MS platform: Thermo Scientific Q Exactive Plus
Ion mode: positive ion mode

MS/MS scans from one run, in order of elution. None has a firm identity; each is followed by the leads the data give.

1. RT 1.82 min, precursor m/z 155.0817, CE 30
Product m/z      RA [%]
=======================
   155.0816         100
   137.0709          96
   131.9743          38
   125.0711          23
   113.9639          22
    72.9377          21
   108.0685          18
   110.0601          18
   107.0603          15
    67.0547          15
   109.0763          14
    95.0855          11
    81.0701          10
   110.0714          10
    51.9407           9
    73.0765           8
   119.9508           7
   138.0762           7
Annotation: Likely formula C7H10N2O2 ([M+H]+, ion C7H11N2O2+). Confidence 0.70.
Annotated peaks: 67.0547: C5H7+; 73.0765: C3H9N2+; 81.0701: C6H9+; 107.0603: C6H7N2+; 108.0685: C6H8N2+•; 109.0763: C6H9N2+; 110.0601: C6H8NO+; 125.0711: C6H9N2O+; 137.0709: C7H9N2O+; 155.0816: precursor

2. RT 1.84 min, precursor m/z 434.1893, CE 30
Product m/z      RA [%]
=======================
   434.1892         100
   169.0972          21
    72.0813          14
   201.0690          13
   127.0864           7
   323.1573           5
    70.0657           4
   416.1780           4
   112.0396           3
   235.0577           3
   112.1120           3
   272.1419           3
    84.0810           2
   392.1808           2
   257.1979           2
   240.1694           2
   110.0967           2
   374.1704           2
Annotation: Likely formula C17H31N5O4S2 ([M+H]+, ion C17H32N5O4S2+). Confidence 0.85.
Annotated peaks: 70.0657: C4H8N+; 72.0813: C4H10N+; 84.0810: C5H10N+; 110.0967: C7H12N+; 112.0396: C5H6NO2+; 112.1120: C7H14N+; 127.0864: C6H11N2O+; 169.0972: C8H13N2O2+; 257.1979: C12H25N4O2+; 272.1419: C12H22N3O2S+; 323.1573: C12H27N4O2S2+; 416.1780: C17H30N5O3S2+; 434.1892: precursor

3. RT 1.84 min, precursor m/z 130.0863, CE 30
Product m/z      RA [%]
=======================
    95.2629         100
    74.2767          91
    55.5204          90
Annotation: Tentative composition C6H12NO2+. This ion alone may not settle the call. Much of the strong signal is not assigned to this ion. The spectrum may be mixed.

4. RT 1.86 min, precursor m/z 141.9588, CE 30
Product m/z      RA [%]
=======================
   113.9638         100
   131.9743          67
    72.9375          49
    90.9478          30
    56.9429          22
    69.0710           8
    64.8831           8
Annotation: Reads as inorganic or metal-containing ion. Confidence 0.80.

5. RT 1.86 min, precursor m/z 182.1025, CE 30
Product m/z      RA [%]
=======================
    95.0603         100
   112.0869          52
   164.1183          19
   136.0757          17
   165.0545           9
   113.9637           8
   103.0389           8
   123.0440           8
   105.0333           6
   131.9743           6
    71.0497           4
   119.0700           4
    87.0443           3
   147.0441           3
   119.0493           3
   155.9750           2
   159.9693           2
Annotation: The ion is C6H16NO5+. A better scan would help confirm this. Much of the strong signal is not assigned to this ion. The spectrum may be mixed.

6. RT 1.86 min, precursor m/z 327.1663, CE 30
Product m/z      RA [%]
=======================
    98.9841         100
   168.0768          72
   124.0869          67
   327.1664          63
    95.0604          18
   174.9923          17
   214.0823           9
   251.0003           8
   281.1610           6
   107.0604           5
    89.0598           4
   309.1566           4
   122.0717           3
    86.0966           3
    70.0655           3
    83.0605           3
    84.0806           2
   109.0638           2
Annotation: Likely formula C14H22N4O5 ([M+H]+, ion C14H23N4O5+). Confidence 0.84.
Annotated peaks: 89.0598: C4H9O2+; 95.0604: C5H7N2+; 107.0604: C6H7N2+; 124.0869: C6H10N3+; 168.0768: C7H10N3O2+; 214.0823: C8H12N3O4+; 281.1610: C13H21N4O3+; 327.1664: precursor
Candidates for C14H22N4O5 [M+H]+, with the chance of each: CC(C)CC(NC(=O)C(Cc1cnc[nH]1)NCC(=O)O)C(=O)O, p=0.21; CCC(C)C(NC(=O)C(Cc1cnc[nH]1)NCC(=O)O)C(=O)O (in silico), p=0.07; something else, p=0.72

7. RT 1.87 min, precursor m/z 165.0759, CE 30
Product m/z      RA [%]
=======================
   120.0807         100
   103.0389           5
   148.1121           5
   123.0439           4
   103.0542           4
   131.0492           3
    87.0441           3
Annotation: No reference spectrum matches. Formula: undetermined. By mass alone: 103.0389 C4H7O3+. The spectrum may be mixed.

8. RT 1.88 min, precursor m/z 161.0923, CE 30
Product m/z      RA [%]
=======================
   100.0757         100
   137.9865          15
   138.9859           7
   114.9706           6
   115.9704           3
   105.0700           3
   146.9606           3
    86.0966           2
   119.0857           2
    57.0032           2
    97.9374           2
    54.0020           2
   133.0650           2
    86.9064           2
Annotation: Tentative composition C6H13N2O3+. Confidence 0.65.
Annotated peaks: 100.0757: C5H10NO+
Candidates for C6H12N2O3 [M+H]+, with the chance of each: 5-(carbamoylamino)pentanoic acid, NC(=O)NCCCCC(=O)O, p=0.13; something else, p=0.87

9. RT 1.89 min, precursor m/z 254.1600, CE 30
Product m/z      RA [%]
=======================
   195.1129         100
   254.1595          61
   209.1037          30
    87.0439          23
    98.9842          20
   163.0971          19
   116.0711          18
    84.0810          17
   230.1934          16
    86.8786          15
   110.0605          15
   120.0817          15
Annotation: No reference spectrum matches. Formula: undetermined. Neutral losses: C3H9NO2 to 163.0971.

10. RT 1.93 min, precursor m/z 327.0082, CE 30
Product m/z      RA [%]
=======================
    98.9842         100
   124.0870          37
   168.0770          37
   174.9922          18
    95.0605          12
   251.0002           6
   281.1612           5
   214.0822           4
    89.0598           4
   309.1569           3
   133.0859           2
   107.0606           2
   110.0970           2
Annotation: Likely formula C9H18Cl3O4P ([M+H]+, ion C9H19Cl3O4P+). Confidence 0.84. The spectrum may be mixed.

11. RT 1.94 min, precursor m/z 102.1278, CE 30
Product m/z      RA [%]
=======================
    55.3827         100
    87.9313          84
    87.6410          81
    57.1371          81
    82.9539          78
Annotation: Tentative composition C6H16N+. A better scan would help confirm this. Much of the strong signal is not assigned to this ion. The spectrum may be mixed.

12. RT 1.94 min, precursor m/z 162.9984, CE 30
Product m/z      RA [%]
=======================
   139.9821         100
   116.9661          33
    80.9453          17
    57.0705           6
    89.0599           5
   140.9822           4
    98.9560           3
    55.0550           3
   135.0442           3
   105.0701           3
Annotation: Reads as inorganic or metal-containing ion. Confidence 0.80. The spectrum may be mixed.

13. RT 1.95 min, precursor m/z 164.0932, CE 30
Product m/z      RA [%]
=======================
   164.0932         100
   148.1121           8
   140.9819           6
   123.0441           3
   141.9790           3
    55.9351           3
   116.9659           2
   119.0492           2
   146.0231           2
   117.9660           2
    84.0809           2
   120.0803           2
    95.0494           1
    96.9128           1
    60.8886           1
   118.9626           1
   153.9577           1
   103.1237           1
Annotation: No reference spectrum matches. Formula: undetermined. By mass alone: 120.0803 C8H10N+, 95.0494 C6H7O+, 84.0809 C5H10N+. Possible markers: 120.0803 (phenylalanine immonium), 84.0809 (lysine or pipecolate immonium).

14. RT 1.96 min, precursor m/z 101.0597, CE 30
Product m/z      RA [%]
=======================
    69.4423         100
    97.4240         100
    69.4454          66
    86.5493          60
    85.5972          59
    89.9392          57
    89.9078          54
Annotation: Tentative composition C5H9O2+. A better scan would help confirm this. Much of the strong signal is not assigned to this ion. The spectrum may be mixed.

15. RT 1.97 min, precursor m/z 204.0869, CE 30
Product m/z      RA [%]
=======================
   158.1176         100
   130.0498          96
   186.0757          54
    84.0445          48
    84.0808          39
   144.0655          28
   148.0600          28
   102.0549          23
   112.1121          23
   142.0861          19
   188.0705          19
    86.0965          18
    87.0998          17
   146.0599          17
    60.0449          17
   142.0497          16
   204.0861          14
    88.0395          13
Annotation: Likely formula C8H13NO5 ([M+H]+, ion C8H14NO5+). Confidence 0.88.
Annotated peaks: 60.0449: C2H6NO+; 84.0445: C4H6NO+; 84.0808: C5H10N+; 86.0965: C5H12N+; 88.0395: C3H6NO2+; 102.0549: C4H8NO2+; 130.0498: C5H8NO3+; 142.0497: C6H8NO3+; 142.0861: C7H12NO2+; 144.0655: C6H10NO3+; 148.0600: C5H10NO4+; 186.0757: C8H12NO4+; 204.0861: precursor
Candidates for C8H13NO5 [M+H]+, with the chance of each: 2-(propanoylamino)pentanedioic acid, CCC(=O)NC(CCC(=O)O)C(=O)O, p=0.24; something else, p=0.76

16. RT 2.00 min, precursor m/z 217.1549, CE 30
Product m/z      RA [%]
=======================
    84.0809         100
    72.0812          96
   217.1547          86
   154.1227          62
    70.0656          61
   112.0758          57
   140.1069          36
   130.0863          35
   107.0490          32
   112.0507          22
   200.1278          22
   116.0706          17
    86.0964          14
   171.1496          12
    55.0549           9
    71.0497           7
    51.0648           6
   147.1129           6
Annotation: Tentatively Ornithine-C5:0, CCCCC(=O)NC(CCCN)C(=O)O or a related isomer (C10H20N2O3, [M+H]+). Class: Carboxylic acids and derivatives. Confidence 0.57.
Annotated peaks: 55.0549: C4H7+; 70.0656: C4H8N+; 71.0497: C4H7O+; 72.0812: C4H10N+; 84.0809: C5H10N+; 86.0964: C5H12N+; 107.0490: C7H7O+; 112.0758: C6H10NO+; 116.0706: C5H10NO2+; 130.0863: C6H12NO2+; 140.1069: C8H14NO+; 147.1129: C6H15N2O2+; 154.1227: C9H16NO+; 171.1496: C9H19N2O+; 200.1278: C10H18NO3+; 217.1547: precursor
Candidates for C10H20N2O3 [M+H]+, with the chance of each: Lys-C4:0, CCCC(=O)NC(CCCCN)C(=O)O, p=0.06; Ornithine-C5:0, CCCCC(=O)NC(CCCN)C(=O)O, p=0.06; something else, p=0.88

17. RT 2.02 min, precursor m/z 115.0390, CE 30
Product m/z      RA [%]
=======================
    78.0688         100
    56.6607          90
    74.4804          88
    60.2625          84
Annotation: Tentative composition C5H7O3+. May be an in-source fragment. Much of the strong signal is not assigned to this ion. The spectrum may be mixed.

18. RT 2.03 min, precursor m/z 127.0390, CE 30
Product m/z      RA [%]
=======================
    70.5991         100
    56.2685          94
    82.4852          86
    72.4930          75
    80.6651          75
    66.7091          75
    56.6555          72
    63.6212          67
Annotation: Tentative composition C6H7O3+. A better scan would help confirm this. Much of the strong signal is not assigned to this ion.

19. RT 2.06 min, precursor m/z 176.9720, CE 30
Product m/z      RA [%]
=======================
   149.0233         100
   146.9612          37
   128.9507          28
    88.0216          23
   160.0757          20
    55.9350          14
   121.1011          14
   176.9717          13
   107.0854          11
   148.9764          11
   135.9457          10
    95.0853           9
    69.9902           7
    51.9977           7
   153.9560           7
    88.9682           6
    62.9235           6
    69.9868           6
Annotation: Reads as inorganic or metal-containing ion. Confidence 0.80.

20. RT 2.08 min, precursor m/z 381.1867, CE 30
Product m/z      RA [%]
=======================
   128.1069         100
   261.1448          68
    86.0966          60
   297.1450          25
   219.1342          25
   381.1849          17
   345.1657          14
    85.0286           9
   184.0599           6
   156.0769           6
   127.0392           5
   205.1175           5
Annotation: Tentative composition C15H29N2O9+. Confidence 0.63.
Annotated peaks: 85.0286: C4H5O2+; 86.0966: C5H12N+; 127.0392: C6H7O3+; 128.1069: C7H14NO+; 184.0599: C8H10NO4+; 205.1175: C8H17N2O4+; 219.1342: C9H19N2O4+; 261.1448: C11H21N2O5+; 297.1450: C14H21N2O5+; 345.1657: C15H25N2O7+; 381.1849: precursor
Candidates for C15H28N2O9 [M+H]+, with the chance of each: CCC(C)C(NCC1(O)OCC(O)C(O)C1O)C(=O)NC(CO)C(=O)O, p=0.09; CC(C)CC(NC1OC(CO)C(O)C(O)C1O)C(=O)NC(CO)C(=O)O (in silico), p=0.04; something else, p=0.87

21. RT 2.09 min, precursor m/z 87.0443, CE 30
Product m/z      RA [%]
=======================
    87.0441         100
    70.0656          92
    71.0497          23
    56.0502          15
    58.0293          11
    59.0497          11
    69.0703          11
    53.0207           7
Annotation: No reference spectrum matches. Formula: undetermined. Neutral losses: CO to 59.0497. By mass alone: 71.0497 C4H7O+, 59.0497 C3H7O+, 58.0293 C2H4NO+.

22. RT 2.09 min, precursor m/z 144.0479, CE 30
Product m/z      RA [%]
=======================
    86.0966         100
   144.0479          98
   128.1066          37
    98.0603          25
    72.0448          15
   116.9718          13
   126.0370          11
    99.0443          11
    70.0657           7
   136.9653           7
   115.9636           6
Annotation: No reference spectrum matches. Formula: undetermined. By mass alone: 98.0603 C5H8NO+, 72.0448 C3H6NO+, 70.0657 C4H8N+. The spectrum may be mixed.

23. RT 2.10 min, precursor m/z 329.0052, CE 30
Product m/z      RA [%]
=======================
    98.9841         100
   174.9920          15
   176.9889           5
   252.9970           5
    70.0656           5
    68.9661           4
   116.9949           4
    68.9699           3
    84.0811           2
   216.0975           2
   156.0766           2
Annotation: Tentative composition C9H19Cl3O4P+. What was isolated is the M+2 isotope of that ion. Confidence 0.77.

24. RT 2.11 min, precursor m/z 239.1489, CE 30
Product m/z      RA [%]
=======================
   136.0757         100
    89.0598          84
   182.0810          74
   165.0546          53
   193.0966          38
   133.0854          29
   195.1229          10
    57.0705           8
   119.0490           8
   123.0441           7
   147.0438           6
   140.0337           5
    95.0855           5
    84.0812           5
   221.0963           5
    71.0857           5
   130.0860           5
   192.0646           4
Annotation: The ion is C10H23O6+. Much of the strong signal is not assigned to this ion. The spectrum may be mixed.

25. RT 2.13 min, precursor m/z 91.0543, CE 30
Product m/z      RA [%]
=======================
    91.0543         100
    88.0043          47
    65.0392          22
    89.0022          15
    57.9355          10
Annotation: Tentative composition C7H7+. A better scan would help confirm this.
